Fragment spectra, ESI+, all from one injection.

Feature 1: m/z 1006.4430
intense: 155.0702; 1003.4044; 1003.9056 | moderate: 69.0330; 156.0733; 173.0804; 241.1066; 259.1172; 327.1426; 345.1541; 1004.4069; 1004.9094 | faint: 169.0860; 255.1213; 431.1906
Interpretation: By mass alone: 173.0804 C8H13O4+, 169.0860 C9H13O3+, 155.0702 C8H11O3+, 69.0330 C4H5O+. No confident formula. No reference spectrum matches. RT = 929 s

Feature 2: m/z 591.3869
intense: 591.3859 [precursor] | moderate: 223.0943 [C10H16NaO4+]; 309.1315 | faint: 195.0630 [C8H12NaO4+]; 477.3189
Interpretation: Likely formula C32H56O8 ([M+Na]+, ion C32H56NaO8+). RT = 1140 s

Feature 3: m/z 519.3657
intense: 519.3651 [precursor] | moderate: 237.1107 [C13H17O4+] | faint: 195.0640 [C10H11O4+]; 238.1133; 391.2812 [C22H40NaO4+]; 477.3190 [C26H46NaO6+ (C3H6 lost)]
Interpretation: Tentative composition C29H52NaO6+. Likely class: Fatty Acyls. RT = 1154 s

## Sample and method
Acquired on: impact II
Method: positive mode, impact II
Run type: blank
Title: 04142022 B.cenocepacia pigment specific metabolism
